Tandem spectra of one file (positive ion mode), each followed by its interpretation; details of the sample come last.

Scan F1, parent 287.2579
s 25-100%	54.006; 71.920; 81.070 [C6H9+]; 111.117 [C8H15+ (C9H20O3 lost)]; 219.211 [C16H27+ (CH8O3 lost)]; 229.106; 237.221 [C16H29O+ (CH6O2 lost)]
-> C17H35O3+; most likely C17H34O3 as [M+H]+. No structure assigned. Class: Fatty Acyls. (p = 0.87). RT = 1809 s

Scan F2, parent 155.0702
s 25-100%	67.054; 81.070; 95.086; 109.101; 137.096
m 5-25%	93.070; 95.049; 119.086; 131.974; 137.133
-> C8H11O3+; most likely C8H10O3 as [M+H]+. No structure assigned. RT = 2152 s

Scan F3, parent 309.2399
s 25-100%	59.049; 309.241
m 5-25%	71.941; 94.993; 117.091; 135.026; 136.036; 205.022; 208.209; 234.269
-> The ion is C17H34NaO3+. Another ion of the same compound would help confirm this. RT = 1812 s

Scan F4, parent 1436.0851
s 25-100%	510.488 [C32H64NO3+]; 528.499
m 5-25%	136.182; 221.854; 221.864; 244.227 [C14H30NO2+]; 266.285 [C18H36N+]; 284.295 [C18H38NO+]; 636.701; 1391.329
-> Tentatively CCCCCCCCCCCCCCCC(O)C(COC1OC(C(=O)O)C(O)C(O)C1O)NC(=O)C(O)CCCCCCCCCCCCC or a related isomer (C39H75NO10, [2M+H]+). Class: Sphingolipids. Another ion of the same compound would help confirm this. (p = 0.51). RT = 1928 s

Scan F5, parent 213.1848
s 25-100%	57.070 [C4H9+ (C9H16O2 lost)]; 69.070 [C5H9+ (C8H16O2 lost)]; 83.086 [C6H11+ (C7H14O2 lost)]; 97.101 [C7H13+ (C6H12O2 lost)]; 121.101; 139.076; 177.164 [C13H21+ (2 H2O lost)]; 190.004; 195.138; 213.185 [precursor]
-> C13H25O2+; most likely C13H24O2 as [M+H]+. No structure assigned. (p = 0.82). RT = 2163 s

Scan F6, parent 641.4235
s 25-100%	641.424 [precursor]
m 5-25%	190.149; 385.183 [C17H30NaO8+]; 497.309 [C25H46NaO8+ (C8H16O2 lost)]
w 0-5%	116.011; 322.217; 337.373; 435.384 [C28H51O3+]; 474.121; 485.910
-> Best ion formula, uncertain: C33H62NaO10+. (p = 0.51). RT = 1676 s

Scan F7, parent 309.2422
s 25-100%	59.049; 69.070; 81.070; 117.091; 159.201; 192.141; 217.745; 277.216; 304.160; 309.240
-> Best ion formula, uncertain: C19H33O3+. RT = 1584 s

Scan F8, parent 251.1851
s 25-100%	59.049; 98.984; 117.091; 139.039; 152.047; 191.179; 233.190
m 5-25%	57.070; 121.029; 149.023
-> Tentatively Tetrapropylene glycol, CC(O)COC(C)COC(C)COC(C)CO or a related isomer (C12H26O5, [M+H]+). RT = 2163 s

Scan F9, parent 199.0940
s 25-100%	69.070 [C5H9+ (C3H7NaO4 lost)]; 111.117; 199.094 [precursor]
m 5-25%	66.992; 68.914; 87.928; 107.086 [C8H11+ (H5NaO4 lost)]; 121.101; 163.148
-> Best ion formula, uncertain: C8H16NaO4+. (p = 0.68). RT = 1533 s

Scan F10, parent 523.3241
s 25-100%	463.302 [C25H44NaO6+ (C2H4O2 lost)]; 523.322 [precursor]
m 5-25%	151.935; 211.094 [C9H16NaO4+]; 365.267 [C20H38NaO4+ (C7H10O4 lost)]
-> C27H48NaO8+; most likely C27H48O8 as [M+Na]+. No structure assigned. (p = 0.73). RT = 1668 s.
Candidates for C27H48O8 [M+Na]+, with the chance of each: 2,3-diacetyloxypropyl 12-acetyloxyoctadecanoate, CCCCCCC(CCCCCCCCCCC(=O)OCC(COC(C)=O)OC(C)=O)OC(C)=O 44% | something else 56%

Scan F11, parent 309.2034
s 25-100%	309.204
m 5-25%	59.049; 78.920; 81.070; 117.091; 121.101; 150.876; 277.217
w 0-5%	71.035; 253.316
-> Best ion formula, uncertain: C16H30NaO4+. The call may need more than this one scan. RT = 1583 s

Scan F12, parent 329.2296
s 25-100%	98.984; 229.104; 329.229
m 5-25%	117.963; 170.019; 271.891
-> Formula candidates: C16H34NaO5+, score 0.08. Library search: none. RT = 2071 s

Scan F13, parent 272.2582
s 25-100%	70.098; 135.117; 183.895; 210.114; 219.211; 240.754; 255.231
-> The ion is C16H34NO2+. RT = 1503 s

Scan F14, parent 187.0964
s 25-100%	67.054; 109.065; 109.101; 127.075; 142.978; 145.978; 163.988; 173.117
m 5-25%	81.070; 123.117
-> C9H15O4+; most likely C9H14O4 as [M+H]+. No structure assigned. RT = 2179 s

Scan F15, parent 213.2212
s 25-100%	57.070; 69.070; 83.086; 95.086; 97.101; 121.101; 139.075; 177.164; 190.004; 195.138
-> C14H29O+; most likely C14H28O as [M+H]+. No structure assigned. RT = 2151 s

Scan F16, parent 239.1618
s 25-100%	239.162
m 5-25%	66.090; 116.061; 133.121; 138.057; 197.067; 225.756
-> Best ion formula, uncertain: C12H24NaO3+. Another ion of the same compound would help confirm this. RT = 2065 s

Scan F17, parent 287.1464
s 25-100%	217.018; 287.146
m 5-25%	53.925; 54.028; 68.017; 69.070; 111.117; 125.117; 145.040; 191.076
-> Fragments with one fitting formula: 111.117 C8H15+, 69.070 C5H9+. Formula: undetermined. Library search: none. RT = 1914 s

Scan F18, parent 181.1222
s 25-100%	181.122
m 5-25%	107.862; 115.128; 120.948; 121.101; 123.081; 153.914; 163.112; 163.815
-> C11H17O2+; most likely C11H16O2 as [M+H]+. No structure assigned. RT = 1610 s

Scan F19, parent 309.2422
s 25-100%	59.049 [C3H7O+]; 117.091 [C6H13O2+ (C13H20O lost)]; 219.903; 277.216 [C18H29O2+ (CH4O lost)]; 309.243 [precursor]
m 5-25%	95.895; 99.080 [C6H11O+]; 106.033; 109.101 [C8H13+]; 280.060
-> Best ion formula, uncertain: C19H33O3+. (p = 0.67). RT = 1520 s

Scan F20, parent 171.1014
s 25-100%	69.070 [C5H9+ (C4H6O3 lost)]; 83.086 [C6H11+ (C3H4O3 lost)]; 125.096 [C8H13O+ (CH2O2 lost)]; 125.132; 135.117; 141.970; 142.978; 147.957; 153.091 [C9H13O2+ (H2O lost)]; 153.127
-> C9H15O3+; most likely C9H14O3 as [M+H]+. No structure assigned. (p = 0.89). RT = 2205 s

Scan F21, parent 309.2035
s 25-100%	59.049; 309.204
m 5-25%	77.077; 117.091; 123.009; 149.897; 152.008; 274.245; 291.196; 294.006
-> Best ion formula, uncertain: C16H30NaO4+. The call may need more than this one scan. RT = 2059 s

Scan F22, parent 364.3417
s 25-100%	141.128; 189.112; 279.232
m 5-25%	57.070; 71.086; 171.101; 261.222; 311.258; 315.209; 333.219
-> Best ion formula, uncertain: C20H46NO4+. The call may need more than this one scan. Some main peaks are unassigned, so the spectrum may be mixed. RT = 1506 s

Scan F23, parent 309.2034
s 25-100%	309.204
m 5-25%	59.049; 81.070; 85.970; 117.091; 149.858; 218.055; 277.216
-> The ion is C16H30NaO4+. Another ion of the same compound would help confirm this. RT = 1518 s

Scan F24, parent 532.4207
s 25-100%	259.154 [C13H23O5+]; 313.274 [C19H37O3+]; 497.384 [C29H53O6+ (H2O + NH3 lost)]
m 5-25%	97.101 [C7H13+]; 125.096 [C8H13O+]; 153.091 [C9H13O2+]; 189.112 [C9H17O4+]; 203.128 [C10H19O4+]; 216.878; 227.128 [C12H19O4+]
-> C29H58NO7+; most likely C29H54O7 as [M+NH4]+. No structure assigned. Class: Glycerolipids. (p = 0.97). RT = 1718 s.
Candidates for C29H54O7 [M+NH4]+, with the chance of each: CCCCCCCCCCCCCCCC(=O)OCC(CO)OC(=O)CCCCCCCC(=O)OC (in silico) 5% | CCCCCCCCCCCCCCCC(=O)OC(CO)COC(=O)CCCCCCCC(=O)OC (in silico) 5% | something else 90%

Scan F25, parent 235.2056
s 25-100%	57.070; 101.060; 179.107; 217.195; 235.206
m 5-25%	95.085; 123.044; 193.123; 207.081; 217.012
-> Best ion formula, uncertain: C16H27O+. The call may need more than this one scan. RT = 2144 s

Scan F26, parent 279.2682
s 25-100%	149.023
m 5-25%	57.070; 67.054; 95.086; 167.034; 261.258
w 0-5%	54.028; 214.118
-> Fragments with one fitting formula: 95.086 C7H11+, 67.054 C5H7+, 57.070 C4H9+. Formula: undetermined. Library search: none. RT = 1757 s

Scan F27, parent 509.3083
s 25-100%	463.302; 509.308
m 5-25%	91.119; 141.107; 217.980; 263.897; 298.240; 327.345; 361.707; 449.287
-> The ion is C26H46NaO8+. A better scan would help confirm this. RT = 1556 s

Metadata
Source given for the study: environmental samples
Material: algae extract
Method: laboratory 24
Extract: PPL solid-phase extraction
Title: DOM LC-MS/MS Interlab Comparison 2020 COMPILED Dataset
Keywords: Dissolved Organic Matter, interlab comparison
